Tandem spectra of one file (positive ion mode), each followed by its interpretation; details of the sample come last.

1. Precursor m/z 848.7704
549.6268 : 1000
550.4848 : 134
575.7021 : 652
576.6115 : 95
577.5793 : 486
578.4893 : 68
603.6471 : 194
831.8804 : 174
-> Tentative composition C53H102NO6+. Eluted at 1657 s.

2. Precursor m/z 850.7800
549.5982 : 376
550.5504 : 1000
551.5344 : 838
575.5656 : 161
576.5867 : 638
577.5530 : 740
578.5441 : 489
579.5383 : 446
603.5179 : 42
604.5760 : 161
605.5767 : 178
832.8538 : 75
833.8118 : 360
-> Tentative composition C53H102NO6+. The selected precursor is its M+2 isotope peak. Eluted at 1659 s.

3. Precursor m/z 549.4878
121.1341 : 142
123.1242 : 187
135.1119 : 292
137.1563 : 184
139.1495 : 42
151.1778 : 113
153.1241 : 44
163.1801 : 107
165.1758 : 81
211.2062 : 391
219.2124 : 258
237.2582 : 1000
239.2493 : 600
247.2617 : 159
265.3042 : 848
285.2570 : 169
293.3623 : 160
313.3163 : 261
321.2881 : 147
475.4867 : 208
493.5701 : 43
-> Tentative composition C35H65O4+. Eluted at 1659 s.

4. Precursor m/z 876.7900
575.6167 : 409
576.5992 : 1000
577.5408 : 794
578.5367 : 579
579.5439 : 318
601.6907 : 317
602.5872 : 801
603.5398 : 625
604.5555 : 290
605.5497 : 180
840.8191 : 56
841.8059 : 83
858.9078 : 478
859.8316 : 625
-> Tentative composition C55H104NO6+. The selected precursor is its M+2 isotope peak. Eluted at 1661 s.

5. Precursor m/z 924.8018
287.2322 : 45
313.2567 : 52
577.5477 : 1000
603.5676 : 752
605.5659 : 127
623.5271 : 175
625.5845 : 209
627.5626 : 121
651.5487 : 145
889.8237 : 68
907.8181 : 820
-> Tentative composition C59H106NO6+. Eluted at 1665 s.

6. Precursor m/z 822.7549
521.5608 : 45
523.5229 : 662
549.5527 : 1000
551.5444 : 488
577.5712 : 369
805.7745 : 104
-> Tentative composition C51H100NO6+. This scan alone may not settle the call. Eluted at 1669 s.

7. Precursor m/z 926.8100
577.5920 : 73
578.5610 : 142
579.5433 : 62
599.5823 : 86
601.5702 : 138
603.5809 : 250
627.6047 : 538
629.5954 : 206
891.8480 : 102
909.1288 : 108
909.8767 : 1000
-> Tentative composition C59H106NO6+. The selected precursor is its M+2 isotope peak. Eluted at 1669 s.

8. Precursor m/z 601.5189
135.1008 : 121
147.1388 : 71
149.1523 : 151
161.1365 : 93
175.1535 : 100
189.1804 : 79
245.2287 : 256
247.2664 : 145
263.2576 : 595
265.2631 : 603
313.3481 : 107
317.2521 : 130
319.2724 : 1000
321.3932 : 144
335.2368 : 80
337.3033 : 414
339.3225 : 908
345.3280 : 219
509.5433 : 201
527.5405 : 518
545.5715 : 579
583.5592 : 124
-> Tentative composition C39H69O4+. This scan alone may not settle the call. Eluted at 1673 s.

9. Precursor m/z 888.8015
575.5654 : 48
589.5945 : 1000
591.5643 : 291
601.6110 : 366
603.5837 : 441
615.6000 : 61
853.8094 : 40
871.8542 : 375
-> The ion is C56H106NO6+. This scan alone may not settle the call. Eluted at 1675 s.

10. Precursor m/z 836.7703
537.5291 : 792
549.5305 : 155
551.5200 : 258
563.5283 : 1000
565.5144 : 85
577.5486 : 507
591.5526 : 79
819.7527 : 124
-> Tentative composition C52H102NO6+. This scan alone may not settle the call. Eluted at 1675 s.

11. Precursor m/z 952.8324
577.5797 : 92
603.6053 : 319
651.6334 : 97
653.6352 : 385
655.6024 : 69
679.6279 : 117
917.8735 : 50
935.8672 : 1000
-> Tentative composition C61H110NO6+. This scan alone may not settle the call. Much of the strong signal is not assigned to this ion. Eluted at 1679 s.

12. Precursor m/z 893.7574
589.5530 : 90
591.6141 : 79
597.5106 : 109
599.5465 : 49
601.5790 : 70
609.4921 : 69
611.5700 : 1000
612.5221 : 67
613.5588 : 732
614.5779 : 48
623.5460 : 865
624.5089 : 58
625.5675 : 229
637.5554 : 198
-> The ion is C56H102NaO6+. This scan alone may not settle the call. Eluted at 1681 s.

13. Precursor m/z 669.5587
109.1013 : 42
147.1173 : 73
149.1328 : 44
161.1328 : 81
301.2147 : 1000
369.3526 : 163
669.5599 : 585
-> A weak lead: CE 18:3, C45H74O2, [M+Na]+. Confidence 0.55. Eluted at 1683 s.
Assigned peaks: 109.1013: C8H13+; 147.1173: C11H15+; 149.1328: C11H17+; 161.1328: C12H17+; 301.2147: C18H30NaO2+; 369.3526: C27H45+; 669.5599: C45H74NaO2+ precursor

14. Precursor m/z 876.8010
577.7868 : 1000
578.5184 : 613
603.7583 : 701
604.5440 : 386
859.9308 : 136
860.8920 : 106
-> Tentative composition C55H106NO6+. Eluted at 1685 s.

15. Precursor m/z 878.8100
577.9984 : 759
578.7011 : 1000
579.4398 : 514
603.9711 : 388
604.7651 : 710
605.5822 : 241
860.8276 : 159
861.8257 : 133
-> Tentative composition C55H106NO6+. The selected precursor is its M+2 isotope peak. Eluted at 1687 s.

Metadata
Mass spectrometer: LTQ Velos ETD
Study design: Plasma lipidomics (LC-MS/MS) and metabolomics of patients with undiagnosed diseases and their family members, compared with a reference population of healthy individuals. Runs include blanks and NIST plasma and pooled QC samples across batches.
Method: LC-MS/MS lipidomics, positive mode
Run type: pooled QC
Data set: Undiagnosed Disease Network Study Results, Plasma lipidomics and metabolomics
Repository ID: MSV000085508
